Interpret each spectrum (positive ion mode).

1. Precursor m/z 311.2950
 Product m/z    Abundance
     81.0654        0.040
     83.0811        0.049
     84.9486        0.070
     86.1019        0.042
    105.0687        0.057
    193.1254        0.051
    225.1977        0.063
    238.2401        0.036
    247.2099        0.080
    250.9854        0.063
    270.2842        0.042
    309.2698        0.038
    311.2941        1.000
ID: Ion formula probably C20H39O2+. This scan alone may not settle the call. It comes off at 8.5 min.

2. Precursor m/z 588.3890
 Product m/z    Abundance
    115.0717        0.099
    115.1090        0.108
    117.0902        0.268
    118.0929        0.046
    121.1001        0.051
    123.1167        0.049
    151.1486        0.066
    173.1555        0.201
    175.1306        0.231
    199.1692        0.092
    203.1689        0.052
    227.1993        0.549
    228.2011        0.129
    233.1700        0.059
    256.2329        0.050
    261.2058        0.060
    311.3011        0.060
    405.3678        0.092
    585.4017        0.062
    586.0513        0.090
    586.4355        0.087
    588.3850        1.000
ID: Low-mass fragments fit 151.1486 C11H19+, 123.1167 C9H15+, 121.1001 C9H13+. It comes off at 8.6 min.

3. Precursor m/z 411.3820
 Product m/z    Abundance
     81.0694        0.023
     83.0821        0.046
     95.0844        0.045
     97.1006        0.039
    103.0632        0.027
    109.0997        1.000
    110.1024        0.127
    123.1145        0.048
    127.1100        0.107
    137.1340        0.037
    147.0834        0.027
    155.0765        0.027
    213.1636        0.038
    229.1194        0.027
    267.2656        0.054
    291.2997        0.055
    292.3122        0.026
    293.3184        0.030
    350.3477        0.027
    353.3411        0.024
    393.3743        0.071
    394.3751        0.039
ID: Ion formula C26H51O3+; adduct and structure open. This scan alone may not settle the call. It comes off at 8.4 min.

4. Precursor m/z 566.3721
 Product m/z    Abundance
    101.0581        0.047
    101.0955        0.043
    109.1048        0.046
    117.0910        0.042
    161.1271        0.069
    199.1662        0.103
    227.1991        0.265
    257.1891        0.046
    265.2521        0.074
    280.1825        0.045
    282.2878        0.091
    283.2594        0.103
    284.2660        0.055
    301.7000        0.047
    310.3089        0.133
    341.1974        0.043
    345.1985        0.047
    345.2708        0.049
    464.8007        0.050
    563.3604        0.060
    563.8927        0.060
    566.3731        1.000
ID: Unassigned. It comes off at 8.6 min.

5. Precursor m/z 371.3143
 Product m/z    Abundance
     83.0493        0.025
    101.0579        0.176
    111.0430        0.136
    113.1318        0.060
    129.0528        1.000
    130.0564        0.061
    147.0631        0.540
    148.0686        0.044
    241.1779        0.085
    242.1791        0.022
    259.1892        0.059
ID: Ion formula C22H43O4+; adduct and structure open. This scan alone may not settle the call. Some main peaks are unassigned, so the spectrum may be mixed. It comes off at 8.3 min.

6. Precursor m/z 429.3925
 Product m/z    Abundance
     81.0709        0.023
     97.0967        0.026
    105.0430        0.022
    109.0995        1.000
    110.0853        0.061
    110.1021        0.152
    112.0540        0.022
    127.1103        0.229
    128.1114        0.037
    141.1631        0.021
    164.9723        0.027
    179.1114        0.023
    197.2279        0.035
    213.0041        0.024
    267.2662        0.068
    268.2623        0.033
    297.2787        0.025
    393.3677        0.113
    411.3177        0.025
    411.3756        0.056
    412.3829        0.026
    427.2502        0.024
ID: Ion formula C26H53O4+; adduct and structure open. This scan alone may not settle the call. Some main peaks are unassigned, so the spectrum may be mixed. It comes off at 8.4 min.

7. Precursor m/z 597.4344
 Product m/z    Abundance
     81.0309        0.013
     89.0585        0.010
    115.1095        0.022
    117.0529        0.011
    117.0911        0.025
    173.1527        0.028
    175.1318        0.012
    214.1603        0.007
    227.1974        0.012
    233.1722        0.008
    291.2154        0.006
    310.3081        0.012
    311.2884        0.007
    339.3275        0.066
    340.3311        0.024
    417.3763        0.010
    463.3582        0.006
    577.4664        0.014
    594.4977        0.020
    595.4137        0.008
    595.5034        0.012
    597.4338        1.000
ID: Low-mass fragments fit 117.0911 C6H13O2+, 89.0585 C4H9O2+. Often a marker: 89.0585 (polyethylene glycol unit); isomers are possible. It comes off at 8.7 min.

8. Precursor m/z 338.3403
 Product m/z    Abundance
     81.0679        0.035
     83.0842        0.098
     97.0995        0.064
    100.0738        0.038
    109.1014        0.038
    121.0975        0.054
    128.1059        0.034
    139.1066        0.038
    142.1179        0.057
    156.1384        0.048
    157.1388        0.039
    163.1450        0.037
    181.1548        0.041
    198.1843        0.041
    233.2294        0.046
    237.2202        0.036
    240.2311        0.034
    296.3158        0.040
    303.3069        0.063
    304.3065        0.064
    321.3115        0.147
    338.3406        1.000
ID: Ion formula probably C22H44NO+. This scan alone may not settle the call. It comes off at 8.4 min.

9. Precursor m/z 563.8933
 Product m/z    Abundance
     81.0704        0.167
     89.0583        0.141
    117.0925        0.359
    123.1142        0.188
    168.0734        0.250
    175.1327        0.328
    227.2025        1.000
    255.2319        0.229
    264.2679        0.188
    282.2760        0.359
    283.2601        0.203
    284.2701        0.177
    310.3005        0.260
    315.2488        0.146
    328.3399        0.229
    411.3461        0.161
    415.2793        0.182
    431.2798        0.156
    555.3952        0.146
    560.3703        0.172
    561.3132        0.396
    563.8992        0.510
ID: Low-mass fragments fit 81.0704 C6H9+. It comes off at 8.6 min.

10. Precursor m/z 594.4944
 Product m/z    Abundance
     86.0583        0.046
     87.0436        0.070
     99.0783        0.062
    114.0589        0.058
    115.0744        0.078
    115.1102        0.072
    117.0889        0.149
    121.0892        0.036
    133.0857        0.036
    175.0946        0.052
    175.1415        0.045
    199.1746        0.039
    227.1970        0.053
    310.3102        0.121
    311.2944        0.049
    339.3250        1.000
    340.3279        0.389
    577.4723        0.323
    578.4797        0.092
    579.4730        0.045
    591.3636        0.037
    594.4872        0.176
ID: Ion formula probably C32H68NO8+. Another ion of the same compound would help confirm this. Some main peaks are unassigned, so the spectrum may be mixed. It comes off at 8.6 min.

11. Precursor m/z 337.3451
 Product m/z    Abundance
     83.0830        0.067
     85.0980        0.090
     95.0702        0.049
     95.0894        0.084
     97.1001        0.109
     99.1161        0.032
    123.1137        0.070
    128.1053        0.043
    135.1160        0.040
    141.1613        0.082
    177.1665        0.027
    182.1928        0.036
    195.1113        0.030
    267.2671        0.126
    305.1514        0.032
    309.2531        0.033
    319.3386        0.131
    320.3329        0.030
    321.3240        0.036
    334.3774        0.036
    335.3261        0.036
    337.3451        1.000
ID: Ion formula probably C23H45O+. This scan alone may not settle the call. It comes off at 8.7 min.

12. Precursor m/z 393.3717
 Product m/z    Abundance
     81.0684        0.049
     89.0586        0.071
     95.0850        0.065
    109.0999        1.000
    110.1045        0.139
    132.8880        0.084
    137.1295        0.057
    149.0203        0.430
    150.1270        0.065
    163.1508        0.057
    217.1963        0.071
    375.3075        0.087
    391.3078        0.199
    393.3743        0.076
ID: Ion formula C26H49O2+; adduct and structure open. This scan alone may not settle the call. It comes off at 8.4 min.

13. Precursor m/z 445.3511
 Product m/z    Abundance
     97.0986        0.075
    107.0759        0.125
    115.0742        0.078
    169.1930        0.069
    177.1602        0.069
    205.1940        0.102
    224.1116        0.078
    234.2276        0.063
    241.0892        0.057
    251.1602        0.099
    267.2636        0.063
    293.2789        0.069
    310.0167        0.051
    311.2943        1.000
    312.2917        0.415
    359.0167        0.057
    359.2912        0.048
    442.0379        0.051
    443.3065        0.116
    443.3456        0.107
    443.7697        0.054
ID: Ion formula probably C25H49O6+. This scan alone may not settle the call. It comes off at 8.5 min.

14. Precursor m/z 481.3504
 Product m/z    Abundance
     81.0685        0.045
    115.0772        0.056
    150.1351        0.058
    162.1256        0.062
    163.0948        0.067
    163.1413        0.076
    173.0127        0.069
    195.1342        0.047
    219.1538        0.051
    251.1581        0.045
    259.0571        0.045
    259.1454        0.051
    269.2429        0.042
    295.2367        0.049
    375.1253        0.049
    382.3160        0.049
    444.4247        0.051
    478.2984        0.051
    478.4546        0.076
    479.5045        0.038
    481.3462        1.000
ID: Ion formula probably C26H50NaO6+. Another ion of the same compound would help confirm this. It comes off at 8.4 min.

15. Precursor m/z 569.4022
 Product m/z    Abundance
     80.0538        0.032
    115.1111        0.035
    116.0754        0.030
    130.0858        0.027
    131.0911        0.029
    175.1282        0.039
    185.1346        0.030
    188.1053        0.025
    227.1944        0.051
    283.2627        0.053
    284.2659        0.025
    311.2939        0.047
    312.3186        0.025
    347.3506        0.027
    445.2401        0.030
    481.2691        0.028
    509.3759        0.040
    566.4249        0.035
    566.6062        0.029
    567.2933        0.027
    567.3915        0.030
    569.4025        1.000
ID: Ion formula probably C30H58NaO8+. This scan alone may not settle the call. It comes off at 8.5 min.

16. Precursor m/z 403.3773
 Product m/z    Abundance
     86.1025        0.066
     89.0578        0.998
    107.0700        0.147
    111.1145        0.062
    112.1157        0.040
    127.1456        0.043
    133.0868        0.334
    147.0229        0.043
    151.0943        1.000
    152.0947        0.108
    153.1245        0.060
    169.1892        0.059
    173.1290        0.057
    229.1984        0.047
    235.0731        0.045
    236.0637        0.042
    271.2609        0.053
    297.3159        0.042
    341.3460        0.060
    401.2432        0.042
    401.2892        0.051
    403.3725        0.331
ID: Ion formula C24H51O4+; adduct and structure open. This scan alone may not settle the call. Some main peaks are unassigned, so the spectrum may be mixed. It comes off at 8.6 min.

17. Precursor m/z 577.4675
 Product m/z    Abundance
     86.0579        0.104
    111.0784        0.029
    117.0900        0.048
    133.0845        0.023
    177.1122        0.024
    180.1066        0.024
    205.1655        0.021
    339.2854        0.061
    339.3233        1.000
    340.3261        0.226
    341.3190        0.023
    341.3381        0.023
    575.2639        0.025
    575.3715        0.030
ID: Ion formula probably C32H65O8+. This scan alone may not settle the call. It comes off at 8.6 min.
Candidates for C32H64O8 [M+H]+, with the chance of each: 0.15 CCCCCCCCCCCCCCCCCC(=O)OCCCCOCCOCCOCCOCCOCCO; 0.85 not listed

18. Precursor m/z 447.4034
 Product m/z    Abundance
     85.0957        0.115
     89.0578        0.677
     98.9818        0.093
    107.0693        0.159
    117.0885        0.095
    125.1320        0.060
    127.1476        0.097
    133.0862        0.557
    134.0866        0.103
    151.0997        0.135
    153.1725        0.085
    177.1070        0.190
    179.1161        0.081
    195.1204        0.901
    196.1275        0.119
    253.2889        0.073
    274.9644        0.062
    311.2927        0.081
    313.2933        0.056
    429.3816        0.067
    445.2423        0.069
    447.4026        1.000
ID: Main product ions: 253.2889 C18H37+, 127.1476 C9H19+, 125.1320 C9H17+, 107.0693 C4H11O3+. Ion C26H55O5+, likely [M+H]+ of C26H54O5; structure open. Some main peaks are unassigned, so the spectrum may be mixed. It comes off at 8.5 min.

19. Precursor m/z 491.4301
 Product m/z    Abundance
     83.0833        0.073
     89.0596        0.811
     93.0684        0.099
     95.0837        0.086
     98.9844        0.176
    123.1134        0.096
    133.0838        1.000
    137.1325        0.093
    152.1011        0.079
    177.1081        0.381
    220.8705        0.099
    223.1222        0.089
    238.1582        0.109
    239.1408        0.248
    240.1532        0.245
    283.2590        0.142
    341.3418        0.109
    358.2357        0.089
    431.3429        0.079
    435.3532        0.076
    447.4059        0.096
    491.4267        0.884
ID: Ion formula C28H59O6+; adduct and structure open. This scan alone may not settle the call. It comes off at 8.5 min.

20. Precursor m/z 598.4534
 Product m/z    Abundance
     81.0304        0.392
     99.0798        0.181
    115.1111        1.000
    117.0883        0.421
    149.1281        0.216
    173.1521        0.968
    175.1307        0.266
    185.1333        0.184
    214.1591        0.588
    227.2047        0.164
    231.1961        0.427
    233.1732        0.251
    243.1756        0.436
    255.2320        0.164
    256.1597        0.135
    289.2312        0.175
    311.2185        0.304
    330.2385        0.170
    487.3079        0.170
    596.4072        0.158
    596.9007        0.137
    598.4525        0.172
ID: Ion formula probably C30H64NO10+. This scan alone may not settle the call. It comes off at 8.6 min.

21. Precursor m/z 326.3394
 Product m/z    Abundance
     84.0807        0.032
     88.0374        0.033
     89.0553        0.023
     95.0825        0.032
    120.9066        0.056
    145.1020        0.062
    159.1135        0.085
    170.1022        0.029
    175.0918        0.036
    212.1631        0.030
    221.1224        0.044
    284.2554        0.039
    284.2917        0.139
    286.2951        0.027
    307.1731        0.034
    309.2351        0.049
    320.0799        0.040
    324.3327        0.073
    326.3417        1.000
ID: Ion formula probably C21H44NO+. This scan alone may not settle the call. It comes off at 8.4 min.

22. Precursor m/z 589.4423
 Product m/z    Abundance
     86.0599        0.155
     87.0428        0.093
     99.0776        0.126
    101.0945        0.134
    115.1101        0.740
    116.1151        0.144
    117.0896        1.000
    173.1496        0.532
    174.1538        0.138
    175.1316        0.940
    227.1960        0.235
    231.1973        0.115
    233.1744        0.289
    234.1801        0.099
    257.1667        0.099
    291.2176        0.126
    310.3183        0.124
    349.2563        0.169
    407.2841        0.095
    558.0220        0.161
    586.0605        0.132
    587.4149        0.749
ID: Ion formula probably C36H61O6+. This scan alone may not settle the call. It comes off at 8.6 min.

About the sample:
Organism or sample type: Homo sapiens
Instrument: maXis
Study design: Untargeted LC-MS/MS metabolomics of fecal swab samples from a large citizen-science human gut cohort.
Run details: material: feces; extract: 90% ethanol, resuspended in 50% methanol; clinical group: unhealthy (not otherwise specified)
Study: AmericanGut3K dataset
Keywords: Fecal
MassIVE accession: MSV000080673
